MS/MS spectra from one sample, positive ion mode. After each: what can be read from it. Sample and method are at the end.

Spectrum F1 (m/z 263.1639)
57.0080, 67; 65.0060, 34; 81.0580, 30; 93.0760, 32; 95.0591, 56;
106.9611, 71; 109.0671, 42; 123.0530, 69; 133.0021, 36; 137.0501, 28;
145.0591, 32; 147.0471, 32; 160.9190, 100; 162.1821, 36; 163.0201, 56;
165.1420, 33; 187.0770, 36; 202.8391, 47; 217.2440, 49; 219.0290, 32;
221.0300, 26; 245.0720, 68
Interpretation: Best ion formula, uncertain: C16H23O3+. This scan alone may not settle the call. Some main peaks are unassigned, so the spectrum may be mixed. Elutes at 58.8 min.

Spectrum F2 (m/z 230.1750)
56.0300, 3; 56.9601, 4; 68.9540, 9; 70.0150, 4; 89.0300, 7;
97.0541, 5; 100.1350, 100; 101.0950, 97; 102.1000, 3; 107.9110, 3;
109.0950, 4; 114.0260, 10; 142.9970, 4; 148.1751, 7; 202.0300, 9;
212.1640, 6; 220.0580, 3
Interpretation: Composition C12H24NO3+; not identified further. Elutes at 58.8 min.

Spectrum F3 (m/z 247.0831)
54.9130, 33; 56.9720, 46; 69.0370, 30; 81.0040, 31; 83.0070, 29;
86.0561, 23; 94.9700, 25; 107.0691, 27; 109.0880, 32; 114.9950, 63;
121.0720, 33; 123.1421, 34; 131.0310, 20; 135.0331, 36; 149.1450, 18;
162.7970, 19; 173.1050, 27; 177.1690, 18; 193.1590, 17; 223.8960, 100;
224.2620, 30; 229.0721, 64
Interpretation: Precursor loses H2O to 229.0721. Elutes at 58.8 min.

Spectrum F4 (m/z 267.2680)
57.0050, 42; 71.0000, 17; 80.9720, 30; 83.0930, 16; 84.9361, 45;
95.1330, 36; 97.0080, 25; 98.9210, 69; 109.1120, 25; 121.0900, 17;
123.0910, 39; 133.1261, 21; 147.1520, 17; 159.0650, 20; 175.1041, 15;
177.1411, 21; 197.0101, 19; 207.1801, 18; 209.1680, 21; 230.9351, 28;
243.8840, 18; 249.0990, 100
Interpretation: Not annotated. Elutes at 58.8 min.

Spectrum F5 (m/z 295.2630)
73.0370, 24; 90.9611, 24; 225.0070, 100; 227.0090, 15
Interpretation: Likely siloxane background ion. This scan alone may not settle the call. Elutes at 58.8 min.

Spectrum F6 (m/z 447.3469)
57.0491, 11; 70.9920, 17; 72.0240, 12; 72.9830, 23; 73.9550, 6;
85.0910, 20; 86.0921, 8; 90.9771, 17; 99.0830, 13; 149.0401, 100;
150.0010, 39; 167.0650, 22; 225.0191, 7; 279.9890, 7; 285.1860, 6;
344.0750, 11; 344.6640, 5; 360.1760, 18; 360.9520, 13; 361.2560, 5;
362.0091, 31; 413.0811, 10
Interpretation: Best ion formula, uncertain: C28H47O4+. Some main peaks are unassigned, so the spectrum may be mixed. Elutes at 58.8 min.

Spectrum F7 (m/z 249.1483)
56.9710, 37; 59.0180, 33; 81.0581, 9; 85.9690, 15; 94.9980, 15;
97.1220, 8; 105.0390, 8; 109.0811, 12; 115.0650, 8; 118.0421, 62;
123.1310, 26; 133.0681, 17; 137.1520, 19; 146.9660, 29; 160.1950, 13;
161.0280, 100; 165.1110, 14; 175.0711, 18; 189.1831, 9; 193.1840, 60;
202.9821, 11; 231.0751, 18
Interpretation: Best ion formula, uncertain: C15H21O3+. This scan alone may not settle the call. Some main peaks are unassigned, so the spectrum may be mixed. Elutes at 58.8 min.

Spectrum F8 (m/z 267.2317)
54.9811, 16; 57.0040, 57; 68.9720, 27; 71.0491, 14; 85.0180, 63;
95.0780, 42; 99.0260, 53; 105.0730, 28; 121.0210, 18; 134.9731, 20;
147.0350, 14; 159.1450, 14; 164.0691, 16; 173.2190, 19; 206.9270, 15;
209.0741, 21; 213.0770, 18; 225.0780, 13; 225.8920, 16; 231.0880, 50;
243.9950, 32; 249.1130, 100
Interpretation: Best ion formula, uncertain: C17H31O2+. Some main peaks are unassigned, so the spectrum may be mixed. Elutes at 58.8 min.

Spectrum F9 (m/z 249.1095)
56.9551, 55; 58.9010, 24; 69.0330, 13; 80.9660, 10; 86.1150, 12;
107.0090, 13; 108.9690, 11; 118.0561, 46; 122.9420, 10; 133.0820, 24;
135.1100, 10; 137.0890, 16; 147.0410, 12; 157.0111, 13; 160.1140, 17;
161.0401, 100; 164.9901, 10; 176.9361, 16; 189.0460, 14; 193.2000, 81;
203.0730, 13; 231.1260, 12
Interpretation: Composition C12H18NaO4+; not identified further. This ion alone may not settle the call. Some main peaks are unassigned, so the spectrum may be mixed. Elutes at 58.8 min.

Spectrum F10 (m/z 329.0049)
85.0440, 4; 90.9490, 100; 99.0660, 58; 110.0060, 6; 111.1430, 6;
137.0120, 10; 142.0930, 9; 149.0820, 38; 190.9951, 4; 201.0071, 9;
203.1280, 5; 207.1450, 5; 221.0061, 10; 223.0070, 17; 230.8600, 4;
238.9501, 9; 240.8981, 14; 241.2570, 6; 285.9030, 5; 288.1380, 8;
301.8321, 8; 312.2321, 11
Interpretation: No annotation. Elutes at 58.8 min.

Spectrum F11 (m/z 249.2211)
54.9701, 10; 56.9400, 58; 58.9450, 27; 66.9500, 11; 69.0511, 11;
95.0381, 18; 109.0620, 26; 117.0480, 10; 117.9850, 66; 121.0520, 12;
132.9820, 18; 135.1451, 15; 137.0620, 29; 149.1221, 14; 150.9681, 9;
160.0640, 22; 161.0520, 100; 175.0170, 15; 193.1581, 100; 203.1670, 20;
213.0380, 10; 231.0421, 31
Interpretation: Best ion formula, uncertain: C17H29O+. Some main peaks are unassigned, so the spectrum may be mixed. Elutes at 58.8 min.

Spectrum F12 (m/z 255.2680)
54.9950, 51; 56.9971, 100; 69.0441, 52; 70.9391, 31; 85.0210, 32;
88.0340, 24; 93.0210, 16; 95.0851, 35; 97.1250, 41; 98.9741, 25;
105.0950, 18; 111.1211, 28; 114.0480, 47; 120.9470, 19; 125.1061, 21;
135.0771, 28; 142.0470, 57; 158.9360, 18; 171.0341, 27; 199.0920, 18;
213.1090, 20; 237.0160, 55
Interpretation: No confident match or formula. Elutes at 58.8 min.

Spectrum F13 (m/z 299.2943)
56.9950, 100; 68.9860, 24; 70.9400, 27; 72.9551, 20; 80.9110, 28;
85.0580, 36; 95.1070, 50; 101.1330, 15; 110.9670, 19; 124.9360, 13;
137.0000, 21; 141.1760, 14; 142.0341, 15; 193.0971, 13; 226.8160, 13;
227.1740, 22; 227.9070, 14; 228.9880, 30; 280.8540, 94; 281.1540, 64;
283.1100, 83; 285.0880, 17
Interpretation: Best ion formula, uncertain: C19H39O2+. Elutes at 58.9 min.

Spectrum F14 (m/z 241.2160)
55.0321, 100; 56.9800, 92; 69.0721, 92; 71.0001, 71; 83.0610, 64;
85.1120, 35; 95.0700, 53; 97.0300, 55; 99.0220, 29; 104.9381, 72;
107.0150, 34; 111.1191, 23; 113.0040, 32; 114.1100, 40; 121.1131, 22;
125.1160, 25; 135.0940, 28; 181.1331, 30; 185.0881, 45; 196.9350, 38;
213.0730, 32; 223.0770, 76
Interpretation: Best ion formula, uncertain: C15H29O2+. Some main peaks are unassigned, so the spectrum may be mixed. Elutes at 58.8 min.

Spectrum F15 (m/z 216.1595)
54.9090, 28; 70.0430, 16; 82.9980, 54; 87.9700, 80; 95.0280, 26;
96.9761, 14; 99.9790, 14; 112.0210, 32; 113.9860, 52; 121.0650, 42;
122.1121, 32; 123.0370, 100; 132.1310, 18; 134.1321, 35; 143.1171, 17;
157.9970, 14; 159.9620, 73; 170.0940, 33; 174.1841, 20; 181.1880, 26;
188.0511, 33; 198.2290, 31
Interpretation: Best ion formula, uncertain: C11H22NO3+. Some main peaks are unassigned, so the spectrum may be mixed. Elutes at 58.8 min.

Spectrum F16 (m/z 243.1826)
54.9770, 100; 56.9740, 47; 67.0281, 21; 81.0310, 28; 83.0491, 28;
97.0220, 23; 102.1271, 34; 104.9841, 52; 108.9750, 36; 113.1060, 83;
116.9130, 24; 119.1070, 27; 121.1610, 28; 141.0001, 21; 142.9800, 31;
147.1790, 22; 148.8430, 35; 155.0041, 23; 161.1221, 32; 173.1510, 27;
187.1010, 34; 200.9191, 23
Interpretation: No confident match or formula. Elutes at 58.8 min.

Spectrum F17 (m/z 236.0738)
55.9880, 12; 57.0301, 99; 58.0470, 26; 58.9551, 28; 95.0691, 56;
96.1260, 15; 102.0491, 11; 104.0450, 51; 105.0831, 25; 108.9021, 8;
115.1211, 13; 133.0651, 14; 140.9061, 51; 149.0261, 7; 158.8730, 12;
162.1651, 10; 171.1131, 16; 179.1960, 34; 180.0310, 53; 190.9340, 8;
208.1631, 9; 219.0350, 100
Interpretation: Best ion formula, uncertain: C12H14NO2S+. Elutes at 58.8 min.

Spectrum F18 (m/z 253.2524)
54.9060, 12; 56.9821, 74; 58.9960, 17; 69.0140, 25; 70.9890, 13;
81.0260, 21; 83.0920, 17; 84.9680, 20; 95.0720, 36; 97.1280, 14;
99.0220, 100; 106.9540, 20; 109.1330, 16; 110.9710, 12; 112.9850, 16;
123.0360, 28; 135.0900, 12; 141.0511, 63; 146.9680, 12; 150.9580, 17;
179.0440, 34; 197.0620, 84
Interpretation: Best ion formula, uncertain: C17H33O+. Some main peaks are unassigned, so the spectrum may be mixed. Elutes at 58.8 min.

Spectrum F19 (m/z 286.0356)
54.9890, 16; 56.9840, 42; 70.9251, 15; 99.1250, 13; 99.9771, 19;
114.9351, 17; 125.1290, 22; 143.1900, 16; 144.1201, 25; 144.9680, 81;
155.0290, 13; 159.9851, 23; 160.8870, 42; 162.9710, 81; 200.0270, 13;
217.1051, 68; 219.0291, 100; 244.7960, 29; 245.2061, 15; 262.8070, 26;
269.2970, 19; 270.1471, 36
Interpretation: No annotation. Elutes at 58.8 min.

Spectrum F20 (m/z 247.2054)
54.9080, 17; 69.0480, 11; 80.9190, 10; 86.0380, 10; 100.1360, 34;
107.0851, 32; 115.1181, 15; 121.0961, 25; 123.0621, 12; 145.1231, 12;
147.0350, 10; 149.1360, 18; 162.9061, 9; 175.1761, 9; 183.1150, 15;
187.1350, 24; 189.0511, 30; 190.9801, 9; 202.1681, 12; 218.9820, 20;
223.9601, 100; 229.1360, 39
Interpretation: No confident match or formula. Elutes at 58.8 min.

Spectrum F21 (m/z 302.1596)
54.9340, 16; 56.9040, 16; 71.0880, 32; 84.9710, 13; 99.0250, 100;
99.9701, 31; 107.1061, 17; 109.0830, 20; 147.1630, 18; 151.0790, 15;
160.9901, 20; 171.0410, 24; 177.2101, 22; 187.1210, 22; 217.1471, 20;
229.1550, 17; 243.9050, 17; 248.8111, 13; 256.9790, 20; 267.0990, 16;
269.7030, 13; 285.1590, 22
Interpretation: Composition C14H24NO6+; not identified further. This scan alone may not settle the call. Some main peaks are unassigned, so the spectrum may be mixed. Elutes at 58.8 min.

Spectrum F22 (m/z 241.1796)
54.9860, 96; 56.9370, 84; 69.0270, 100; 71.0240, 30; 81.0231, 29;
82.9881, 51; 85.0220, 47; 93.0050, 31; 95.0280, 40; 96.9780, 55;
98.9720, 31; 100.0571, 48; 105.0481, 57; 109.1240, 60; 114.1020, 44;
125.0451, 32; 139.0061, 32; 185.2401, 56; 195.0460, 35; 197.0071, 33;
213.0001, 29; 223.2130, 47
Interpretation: Unknown. Elutes at 58.8 min.

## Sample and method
Sample origin: Homo sapiens
Acquired on: Orbitrap Eclipse
Material: plasma (NIST SRM 1950 reference material)
Method: MS/MS in quadrupole linear ion trap
Project: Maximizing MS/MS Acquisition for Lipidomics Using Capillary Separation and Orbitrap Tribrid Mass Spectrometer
